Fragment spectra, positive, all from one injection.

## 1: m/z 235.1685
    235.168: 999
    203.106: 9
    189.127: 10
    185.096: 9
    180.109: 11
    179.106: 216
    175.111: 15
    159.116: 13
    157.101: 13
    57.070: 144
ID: [M+H]+ of C15H22O2, probably 3,5-Ditert-butyl-4-hydroxybenzaldehyde, CC(C)(C)c1cc(C=O)cc(C(C)(C)C)c1O. It comes off at 6.5 min.
Structure candidates for C15H22O2 [M+H]+, most likely first: 3,5-Ditert-butyl-4-hydroxybenzaldehyde, CC(C)(C)c1cc(C=O)cc(C(C)(C)C)c1O: 0.87 | 3,5-Di-tert-butylsalicylaldehyde, CC(C)(C)c1cc(C=O)c(O)c(C(C)(C)C)c1: 0.06 | none of these: 0.07
Annotated peaks: 235.168 precursor | 189.127 C13H17O+ (loss of C2H6O) | 179.106 C11H15O2+ (loss of C4H8) | 175.111 C12H15O+ (loss of C3H8O) | 159.116 C12H15+ (loss of C3H8O2) | 157.101 C12H13+ (loss of C3H10O2) | 57.070 C4H9+

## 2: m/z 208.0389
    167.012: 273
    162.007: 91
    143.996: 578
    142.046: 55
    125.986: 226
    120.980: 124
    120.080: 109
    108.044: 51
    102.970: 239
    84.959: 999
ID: Probably not a sample metabolite as such: calcium adduct ion, CaC7H10N3O2+. This scan alone may not settle the call. It comes off at 6.7 min.

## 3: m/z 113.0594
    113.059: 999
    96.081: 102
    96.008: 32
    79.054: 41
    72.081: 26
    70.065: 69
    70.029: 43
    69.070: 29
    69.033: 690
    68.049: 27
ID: Tentatively (Hydroxyethyl)methacrylate, C=C(C)C(=O)OCCO (C6H10O3, [M+H-H2O]+). It comes off at 6.6 min.
Structure candidates for C6H10O3 [M+H-H2O]+, most likely first: (Hydroxyethyl)methacrylate, C=C(C)C(=O)OCCO: 0.67 | none of these: 0.33
Annotated peaks: 113.059 precursor | 69.070 C5H9+ (loss of CO2) | 69.033 C4H5O+ (loss of C2H4O)

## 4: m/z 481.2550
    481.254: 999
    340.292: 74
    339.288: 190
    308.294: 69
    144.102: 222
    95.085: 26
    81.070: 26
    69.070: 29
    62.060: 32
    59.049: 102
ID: The ion is C27H38NaO6+. This ion alone may not settle the call. It comes off at 6.6 min.

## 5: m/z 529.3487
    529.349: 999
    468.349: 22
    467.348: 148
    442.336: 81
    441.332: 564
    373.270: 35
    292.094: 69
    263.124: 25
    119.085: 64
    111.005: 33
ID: Ion formula probably C30H50NaO6+. It comes off at 6.5 min.
Annotated peaks: 529.349 precursor | 467.348 C29H48NaO3+ (loss of CH2O3) | 441.332 C27H46NaO3+ (loss of C3H4O3) | 373.270 C22H38NaO3+ | 263.124 C13H20NaO4+ | 119.085 C9H11+ | 111.005 C3H4NaO3+

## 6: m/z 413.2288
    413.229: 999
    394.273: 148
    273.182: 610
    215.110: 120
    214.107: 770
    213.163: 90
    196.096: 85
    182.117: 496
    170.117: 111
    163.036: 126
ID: The ion is C23H34NaO5+. This scan alone may not settle the call. It comes off at 6.6 min.

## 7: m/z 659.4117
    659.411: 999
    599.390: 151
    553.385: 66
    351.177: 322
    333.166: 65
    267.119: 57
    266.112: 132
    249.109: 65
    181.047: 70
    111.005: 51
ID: Ion formula probably C36H60NaO9+. It comes off at 6.6 min.
Structure candidates for C36H60O9 [M+Na]+, most likely first: CC(=O)OC(C1CC(C)C2C(O1)C(O)C1(C)C3CCC4C(C)(C)C(OC(CO)OCCO)CCC45CC35CCC21C)C(C)(C)O: 0.10 | CC(=O)OC1CCC2(C)C(CCC(C)(O)C2CCC2C(C)(OC(C)=O)CCC3OC(C)(C)C(OC(C)=O)CCC32C)OC1(C)C: 0.04 | none of these: 0.86
Annotated peaks: 659.411 precursor | 599.390 C34H56NaO7+ (loss of C2H4O2) | 351.177 C17H28NaO6+ | 333.166 C17H26NaO5+ | 267.119 C12H20NaO5+ | 249.109 C12H18NaO4+ | 181.047 C7H10NaO4+ | 111.005 C3H4NaO3+

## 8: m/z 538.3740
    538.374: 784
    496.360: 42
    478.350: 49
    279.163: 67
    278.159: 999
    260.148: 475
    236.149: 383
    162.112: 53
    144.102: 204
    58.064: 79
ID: Ion formula probably C30H52NO7+. It comes off at 6.7 min.
Annotated peaks: 538.374 precursor | 496.360 C28H50NO6+ (loss of C2H2O) | 478.350 C28H48NO5+ (loss of C2H4O2) | 278.159 C12H24NO6+ | 260.148 C12H22NO5+ | 236.149 C10H22NO5+ | 162.112 C7H16NO3+ | 144.102 C7H14NO2+ | 58.064 C3H8N+

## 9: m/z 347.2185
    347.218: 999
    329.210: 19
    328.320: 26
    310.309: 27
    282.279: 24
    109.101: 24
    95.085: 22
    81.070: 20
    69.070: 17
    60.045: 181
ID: The ion is C19H32NaO4+. This ion alone may not settle the call. It comes off at 6.6 min.

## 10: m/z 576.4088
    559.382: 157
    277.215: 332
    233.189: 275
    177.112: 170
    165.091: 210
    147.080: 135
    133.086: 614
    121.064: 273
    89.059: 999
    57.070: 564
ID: Tentatively Anapoe-X-114, CC(C)(C)CC(C)(C)c1ccc(OCCOCCOCCOCCOCCOCCOCCOCCO)cc1 (C30H54O9, [M+NH4]+). It comes off at 6.7 min.
Structure candidates for C30H54O9 [M+NH4]+, most likely first: Anapoe-X-114, CC(C)(C)CC(C)(C)c1ccc(OCCOCCOCCOCCOCCOCCOCCOCCO)cc1: 0.53 | CCCCCCCCc1ccc(OCCOCCOCCOCCOCCOCCOCCOCCO)cc1: 0.11 | none of these: 0.36
Annotated peaks: 559.382 C30H55O9+ (loss of NH3) | 277.215 C18H29O2+ | 233.189 C16H25O+ | 177.112 C8H17O4+ | 165.091 C10H13O2+ | 147.080 C10H11O+ | 133.086 C6H13O3+ | 121.064 C8H9O+ | 89.059 C4H9O2+ | 57.070 C4H9+

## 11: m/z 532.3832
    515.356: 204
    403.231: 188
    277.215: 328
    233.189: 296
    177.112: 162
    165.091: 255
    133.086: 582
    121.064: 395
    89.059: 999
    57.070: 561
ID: [M+NH4]+ of C28H50O8, probably CC(C)(C)CC(C)(C)c1ccc(OCCOCCOCCOCCOCCOCCOCCO)cc1. Likely class: Benzene and substituted derivatives. It comes off at 6.7 min.
Structure candidates for C28H50O8 [M+NH4]+, most likely first: CC(C)(C)CC(C)(C)c1ccc(OCCOCCOCCOCCOCCOCCOCCO)cc1: 0.77 | none of these: 0.23
Annotated peaks: 515.356 C28H51O8+ (loss of NH3) | 403.231 C20H35O8+ | 277.215 C18H29O2+ | 233.189 C16H25O+ | 165.091 C10H13O2+ | 121.064 C8H9O+ | 57.070 C4H9+

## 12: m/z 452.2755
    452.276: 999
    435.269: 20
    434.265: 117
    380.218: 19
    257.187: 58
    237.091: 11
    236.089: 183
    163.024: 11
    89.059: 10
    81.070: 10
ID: [M+Na]+ of C26H39NO4; a weak lead is Antibiotic PF 1052, CCC(C)C1C(=O)C(=C(O)C2C3C(C)CC(C)CC3C=CC2C2(C)OC2C)C(=O)N1C or something close to it. Likely class: Pyrrolidines. It comes off at 6.7 min.
Structure candidates for C26H39NO4 [M+Na]+, most likely first: Antibiotic PF 1052, CCC(C)C1C(=O)C(=C(O)C2C3C(C)CC(C)CC3C=CC2C2(C)OC2C)C(=O)N1C: 0.54 | C=C(C(C)O)C1C=CC2CC(C)CC(C)C2C1C(O)=C1C(=O)C(C(C)CC)N(C)C1=O: 0.04 | Trichobotrysin A, CCC(C)C1C(=O)C(=C(O)C2C3C(C)CCCC3C=C(C)C2C2(C)OC2C)C(=O)N1C: 0.04 | none of these: 0.38
Annotated peaks: 452.276 precursor | 434.265 C26H37NNaO3+ (loss of H2O) | 380.218 C22H31NNaO3+ (loss of C4H8O) | 257.187 C16H26NaO+ | 236.089 C10H15NNaO4+ | 81.070 C6H9+

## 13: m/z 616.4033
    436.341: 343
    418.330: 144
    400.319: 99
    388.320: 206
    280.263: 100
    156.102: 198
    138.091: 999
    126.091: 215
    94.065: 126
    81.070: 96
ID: C32H58NO10+; most likely C32H57NO10 as [M+H]+. No structure assigned. It comes off at 6.7 min.
Annotated peaks: 436.341 C26H46NO4+ | 418.330 C26H44NO3+ | 388.320 C25H42NO2+ | 280.263 C18H34NO+ | 156.102 C8H14NO2+ | 138.091 C8H12NO+ | 126.091 C7H12NO+ | 94.065 C6H8N+ | 81.070 C6H9+

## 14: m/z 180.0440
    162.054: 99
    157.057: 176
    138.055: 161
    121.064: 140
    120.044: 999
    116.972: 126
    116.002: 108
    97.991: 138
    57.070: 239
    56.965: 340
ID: Low-mass fragments fit 57.070 C4H9+. It comes off at 6.6 min.

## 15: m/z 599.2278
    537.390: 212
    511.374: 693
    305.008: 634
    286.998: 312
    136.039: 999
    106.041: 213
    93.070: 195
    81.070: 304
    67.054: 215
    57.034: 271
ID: Low-mass fragments fit 93.070 C7H9+, 81.070 C6H9+, 67.054 C5H7+, 57.034 C3H5O+. It comes off at 6.5 min.

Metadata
Species: Alternaria
Instrument: Q Exactive
Preparation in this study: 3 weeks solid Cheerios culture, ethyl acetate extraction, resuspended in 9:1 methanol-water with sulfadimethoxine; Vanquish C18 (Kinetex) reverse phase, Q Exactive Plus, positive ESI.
Extract: ethyl acetate
Method: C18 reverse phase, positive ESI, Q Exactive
Time: 3 weeks
Material: fungal culture extract
Data set: Chemical and Genetic Fungal Diversity
